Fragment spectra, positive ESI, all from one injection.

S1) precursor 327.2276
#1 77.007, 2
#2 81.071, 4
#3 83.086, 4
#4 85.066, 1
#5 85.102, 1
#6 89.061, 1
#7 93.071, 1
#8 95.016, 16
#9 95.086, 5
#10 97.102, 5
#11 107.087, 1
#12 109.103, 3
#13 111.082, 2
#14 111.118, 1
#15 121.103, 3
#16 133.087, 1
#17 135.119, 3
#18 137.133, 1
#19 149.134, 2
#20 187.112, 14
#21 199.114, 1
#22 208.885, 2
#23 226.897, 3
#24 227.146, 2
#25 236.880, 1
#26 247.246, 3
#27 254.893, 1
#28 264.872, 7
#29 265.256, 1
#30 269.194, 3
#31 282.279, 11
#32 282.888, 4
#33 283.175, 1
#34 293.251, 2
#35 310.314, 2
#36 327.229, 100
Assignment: Ion formula probably C17H31N2O4+. This spectrum alone may not be enough to confirm it. Elutes at 5.5 min.

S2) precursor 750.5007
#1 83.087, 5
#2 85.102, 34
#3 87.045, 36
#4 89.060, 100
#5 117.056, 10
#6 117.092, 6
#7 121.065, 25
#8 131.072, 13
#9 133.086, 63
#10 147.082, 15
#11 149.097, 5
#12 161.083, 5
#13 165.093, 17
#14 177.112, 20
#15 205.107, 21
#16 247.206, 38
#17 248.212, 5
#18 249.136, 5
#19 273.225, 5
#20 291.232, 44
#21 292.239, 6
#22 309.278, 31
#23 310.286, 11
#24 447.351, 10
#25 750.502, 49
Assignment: Tentatively CCCCCCCCCc1ccc(OCCOCCOCCOCCOCCOCCOCCOCCOCCOCCOCCC(=O)O)cc1 or a related isomer (C38H68O13, [M+NH4]+). Estimated probability 0.51. Elutes at 5.6 min.
Ranked candidates for C38H68O13 [M+NH4]+: CCCCCCCCCc1ccc(OCCOCCOCCOCCOCCOCCOCCOCCOCCOCCOCCC(=O)O)cc1, p=0.28; CCCCCCCCCc1ccc(OCCOCCOCCOCCOCCOCCOCCOCCOCCOCCOCC(=O)OC)cc1, p=0.06; something else, p=0.66
Fragment ions: 750.502 precursor; 291.232 C19H31O2+; 247.206 C17H27O+; 205.107 C9H17O5+; 177.112 C8H17O4+; 149.097 C10H13O+; 133.086 C6H13O3+; 131.072 C6H11O3+; 121.065 C8H9O+; 117.092 C6H13O2+; 117.056 C5H9O3+; 89.060 C4H9O2+; 87.045 C4H7O2+; 85.102 C6H13+; 83.087 C6H11+

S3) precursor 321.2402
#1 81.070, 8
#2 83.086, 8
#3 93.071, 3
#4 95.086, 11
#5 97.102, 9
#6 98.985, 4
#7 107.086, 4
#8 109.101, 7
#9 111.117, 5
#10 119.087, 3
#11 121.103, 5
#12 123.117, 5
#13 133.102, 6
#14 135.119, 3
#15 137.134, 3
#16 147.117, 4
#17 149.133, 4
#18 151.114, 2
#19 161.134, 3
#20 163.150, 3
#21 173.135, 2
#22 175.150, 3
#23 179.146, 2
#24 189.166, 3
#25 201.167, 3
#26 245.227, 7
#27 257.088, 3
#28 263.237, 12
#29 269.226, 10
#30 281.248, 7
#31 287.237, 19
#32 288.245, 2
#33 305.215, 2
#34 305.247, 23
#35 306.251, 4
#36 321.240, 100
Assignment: Ion C18H34NaO3+, likely [M+Na]+ of C18H34O3; structure open. Elutes at 5.6 min.

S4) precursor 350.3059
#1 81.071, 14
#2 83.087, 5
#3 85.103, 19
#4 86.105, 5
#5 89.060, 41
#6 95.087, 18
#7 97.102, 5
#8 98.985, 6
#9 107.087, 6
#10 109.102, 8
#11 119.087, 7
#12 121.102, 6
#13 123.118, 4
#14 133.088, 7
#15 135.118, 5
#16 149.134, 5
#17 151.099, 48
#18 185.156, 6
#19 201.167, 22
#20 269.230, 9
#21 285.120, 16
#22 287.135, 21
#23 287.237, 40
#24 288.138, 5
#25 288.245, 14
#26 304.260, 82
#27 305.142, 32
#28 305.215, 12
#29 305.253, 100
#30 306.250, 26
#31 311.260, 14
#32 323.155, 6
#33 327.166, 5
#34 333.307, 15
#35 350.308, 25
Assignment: Ion C22H40NO2+, likely [M+NH4]+ of C22H36O2; structure open. Elutes at 5.6 min.

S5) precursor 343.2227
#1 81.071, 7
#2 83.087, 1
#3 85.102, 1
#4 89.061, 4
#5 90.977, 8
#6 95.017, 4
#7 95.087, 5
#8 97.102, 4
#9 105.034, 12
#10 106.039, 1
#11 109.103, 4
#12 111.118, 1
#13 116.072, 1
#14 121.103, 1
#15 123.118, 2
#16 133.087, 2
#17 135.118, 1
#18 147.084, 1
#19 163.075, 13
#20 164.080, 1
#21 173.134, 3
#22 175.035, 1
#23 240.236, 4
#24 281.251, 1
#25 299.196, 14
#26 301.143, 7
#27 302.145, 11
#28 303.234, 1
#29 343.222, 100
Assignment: Ion formula probably C17H31N2O5+. A better scan would help confirm this. Elutes at 5.5 min.

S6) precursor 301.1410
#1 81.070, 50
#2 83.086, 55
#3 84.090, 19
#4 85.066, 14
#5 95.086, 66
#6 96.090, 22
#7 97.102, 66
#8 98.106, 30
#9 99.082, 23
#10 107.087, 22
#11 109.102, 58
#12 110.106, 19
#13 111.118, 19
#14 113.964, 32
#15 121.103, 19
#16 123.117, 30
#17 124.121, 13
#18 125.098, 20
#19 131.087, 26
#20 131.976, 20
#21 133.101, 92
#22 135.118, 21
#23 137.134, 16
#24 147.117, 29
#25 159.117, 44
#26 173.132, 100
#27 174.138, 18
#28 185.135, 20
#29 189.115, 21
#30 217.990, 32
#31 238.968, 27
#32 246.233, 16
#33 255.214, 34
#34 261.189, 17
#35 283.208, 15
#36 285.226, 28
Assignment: Low-mass fragments fit 173.132 C13H17+, 133.101 C10H13+, 123.117 C9H15+, 109.102 C8H13+, 97.102 C7H13+, 95.086 C7H11+, 83.086 C6H11+, 81.070 C6H9+. Elutes at 5.5 min.

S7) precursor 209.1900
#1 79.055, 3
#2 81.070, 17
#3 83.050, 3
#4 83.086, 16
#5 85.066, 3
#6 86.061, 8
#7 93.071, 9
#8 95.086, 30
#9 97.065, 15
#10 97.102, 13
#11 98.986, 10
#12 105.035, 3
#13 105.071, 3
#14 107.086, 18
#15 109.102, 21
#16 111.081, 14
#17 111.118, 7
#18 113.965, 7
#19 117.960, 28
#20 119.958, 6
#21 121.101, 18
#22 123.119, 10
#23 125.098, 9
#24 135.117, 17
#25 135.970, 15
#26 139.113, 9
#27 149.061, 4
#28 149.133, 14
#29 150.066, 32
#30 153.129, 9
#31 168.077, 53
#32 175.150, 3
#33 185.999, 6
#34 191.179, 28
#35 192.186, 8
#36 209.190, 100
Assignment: Ion formula C14H25O+; adduct and structure open. Estimated probability 1.00. Elutes at 5.5 min.
Fragment ions: 209.190 precursor; 191.179 C14H23+ (loss of H2O); 149.133 C11H17+ (loss of C3H8O); 135.117 C10H15+ (loss of C4H10O); 121.101 C9H13+ (loss of C5H12O); 111.118 C8H15+ (loss of C6H10O); 111.081 C7H11O+ (loss of C7H14); 109.102 C8H13+; 107.086 C8H11+; 105.071 C8H9+; 97.102 C7H13+; 97.065 C6H9O+; 95.086 C7H11+; 85.066 C5H9O+; 83.086 C6H11+; 83.050 C5H7O+; 81.070 C6H9+; 79.055 C6H7+

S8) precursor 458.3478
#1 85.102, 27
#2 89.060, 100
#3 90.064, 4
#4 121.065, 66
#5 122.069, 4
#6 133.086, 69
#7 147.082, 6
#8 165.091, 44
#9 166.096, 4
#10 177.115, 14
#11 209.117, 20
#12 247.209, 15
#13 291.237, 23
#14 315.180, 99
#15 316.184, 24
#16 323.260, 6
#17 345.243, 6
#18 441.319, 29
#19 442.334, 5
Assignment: Tentatively CCCCCCCCCc1ccc(OCCOCCOCCOCCOCCO)cc1 or a related isomer (C25H44O6, [M+NH4]+). Class: Benzene and substituted derivatives. Estimated probability 0.51. Elutes at 5.5 min.
Ranked candidates for C25H44O6 [M+NH4]+: CCCCCCC(C)(C)c1ccc(OCCOCCOCCOCCOCCO)cc1, p=0.28; CCCCCCCCCc1ccc(OCCOCCOCCOCCOCCO)cc1, p=0.14; something else, p=0.58
Fragment ions: 345.243 C22H33O3+; 323.260 C20H35O3+; 315.180 C16H27O6+; 209.117 C12H17O3+; 165.091 C10H13O2+; 147.082 C10H11O+; 121.065 C8H9O+; 85.102 C6H13+

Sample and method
Listed for the study as a whole: Homo sapiens, environmental samples
Instrument: Orbitrap (Q-Exactive)
Study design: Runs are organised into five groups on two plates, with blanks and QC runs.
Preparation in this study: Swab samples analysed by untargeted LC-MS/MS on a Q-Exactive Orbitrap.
Sample metadata: material: swab
MassIVE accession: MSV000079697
